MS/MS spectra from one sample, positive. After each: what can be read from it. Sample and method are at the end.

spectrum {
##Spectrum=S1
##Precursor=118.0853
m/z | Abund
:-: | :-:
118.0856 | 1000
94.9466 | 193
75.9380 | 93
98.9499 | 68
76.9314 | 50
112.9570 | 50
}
Ion formula probably C5H12NO2+. This scan alone may not settle the call. Elutes at 759 s.

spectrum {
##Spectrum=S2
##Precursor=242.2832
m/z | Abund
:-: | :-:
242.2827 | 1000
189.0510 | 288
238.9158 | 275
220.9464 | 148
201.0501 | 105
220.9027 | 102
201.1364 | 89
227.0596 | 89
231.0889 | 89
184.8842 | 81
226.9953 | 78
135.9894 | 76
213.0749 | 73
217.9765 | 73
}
Ion formula probably C16H36N+. This scan alone may not settle the call. Elutes at 636 s.

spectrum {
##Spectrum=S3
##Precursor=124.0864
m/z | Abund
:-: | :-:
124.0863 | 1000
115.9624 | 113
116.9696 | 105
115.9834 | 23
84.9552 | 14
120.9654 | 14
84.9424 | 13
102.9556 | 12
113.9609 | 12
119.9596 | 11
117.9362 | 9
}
Reads as inorganic or metal-containing ion. Elutes at 879 s.

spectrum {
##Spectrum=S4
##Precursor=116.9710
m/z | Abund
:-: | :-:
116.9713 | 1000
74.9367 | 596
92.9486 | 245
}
Reads as inorganic or metal-containing ion. This scan alone may not settle the call. Elutes at 780 s.

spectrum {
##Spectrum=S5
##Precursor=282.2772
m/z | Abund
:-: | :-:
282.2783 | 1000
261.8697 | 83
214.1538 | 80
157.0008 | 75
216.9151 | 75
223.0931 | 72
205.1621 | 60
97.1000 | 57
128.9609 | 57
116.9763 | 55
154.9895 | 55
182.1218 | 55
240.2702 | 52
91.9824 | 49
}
Ion formula probably C18H36NO+. This scan alone may not settle the call. Elutes at 863 s.

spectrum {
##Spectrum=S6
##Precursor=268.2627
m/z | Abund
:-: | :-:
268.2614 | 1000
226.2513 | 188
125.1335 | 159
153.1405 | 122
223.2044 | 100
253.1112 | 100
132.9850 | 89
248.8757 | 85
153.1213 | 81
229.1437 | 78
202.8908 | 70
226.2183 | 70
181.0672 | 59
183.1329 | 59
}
Precursor loses C2H2O to 226.2513, C2H7N to 223.2044. Fragments with one fitting formula: 125.1335 C9H17+. Elutes at 761 s.

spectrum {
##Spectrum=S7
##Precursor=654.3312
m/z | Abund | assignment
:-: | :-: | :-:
637.3056 | 1000 | C33H51O8P2+ (loss of NH3)
581.2419 | 394 | C29H43O8P2+ (loss of C4H11N)
638.3071 | 373 | 
337.0211 | 209 | 
651.2853 | 141 | 
582.2438 | 130 | 
393.0854 | 123 | C15H23O8P2+
654.3301 | 70 | precursor
525.1840 | 58 | C25H35O8P2+
583.2476 | 56 | 
633.2834 | 54 | 
469.1098 | 49 | 
147.1155 | 46 | C11H15+
573.2518 | 45 | C31H43O6P2+ (loss of C2H11NO2)
}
Ion formula probably C33H54NO8P2+. This spectrum alone may not be enough to confirm it. Elutes at 598 s.
Candidates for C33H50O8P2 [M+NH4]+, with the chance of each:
- CC(C)(C)c1ccc(OP2(=O)OCC3(CO2)COP(=O)(Oc2ccc(C(C)(C)C)cc2C(C)(C)C)OC3)c(C(C)(C)C)c1 0.30
- none of these 0.70

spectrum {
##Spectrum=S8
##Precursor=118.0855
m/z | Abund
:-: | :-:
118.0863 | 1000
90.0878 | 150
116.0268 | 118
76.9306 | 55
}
Ion formula probably C5H12NO2+. This scan alone may not settle the call. Elutes at 786 s.

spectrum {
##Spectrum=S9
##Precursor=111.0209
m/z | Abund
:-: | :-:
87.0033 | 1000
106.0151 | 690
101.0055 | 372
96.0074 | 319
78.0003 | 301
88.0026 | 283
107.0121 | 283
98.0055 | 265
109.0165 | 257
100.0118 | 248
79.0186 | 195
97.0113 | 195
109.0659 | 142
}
Not annotated. Elutes at 520 s.

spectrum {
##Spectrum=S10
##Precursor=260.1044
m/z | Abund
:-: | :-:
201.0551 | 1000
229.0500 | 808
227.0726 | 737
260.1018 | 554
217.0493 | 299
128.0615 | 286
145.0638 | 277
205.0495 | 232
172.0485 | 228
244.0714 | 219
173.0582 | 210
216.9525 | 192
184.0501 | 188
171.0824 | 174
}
Precursor loses C5H8O4 to 128.0615. Elutes at 899 s.

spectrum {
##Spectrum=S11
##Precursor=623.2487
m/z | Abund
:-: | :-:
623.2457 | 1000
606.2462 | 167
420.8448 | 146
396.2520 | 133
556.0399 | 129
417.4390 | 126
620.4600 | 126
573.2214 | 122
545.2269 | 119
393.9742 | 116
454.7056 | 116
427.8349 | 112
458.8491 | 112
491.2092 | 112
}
Ion formula probably C35H35N4O7+. This scan alone may not settle the call. Elutes at 501 s.

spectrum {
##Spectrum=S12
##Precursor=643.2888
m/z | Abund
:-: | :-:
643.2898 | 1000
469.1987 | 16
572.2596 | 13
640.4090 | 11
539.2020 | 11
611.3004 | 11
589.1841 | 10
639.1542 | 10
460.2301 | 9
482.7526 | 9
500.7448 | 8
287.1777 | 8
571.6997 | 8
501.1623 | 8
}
Ion formula probably C37H40N4NaO5+. Another ion of the same compound would help confirm this. Elutes at 680 s.

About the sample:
Organism: Citrus sinensis
Acquired on: maXis 4G
Preparation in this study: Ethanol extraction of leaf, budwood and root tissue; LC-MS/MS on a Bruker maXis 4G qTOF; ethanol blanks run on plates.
Strain: Hamlin scion
Material: Leaf
Setting: orchard grove
Health: Survivor
Disease rating: 2
Genotype: rootstock Swingle
Extract: ethanol
Dataset: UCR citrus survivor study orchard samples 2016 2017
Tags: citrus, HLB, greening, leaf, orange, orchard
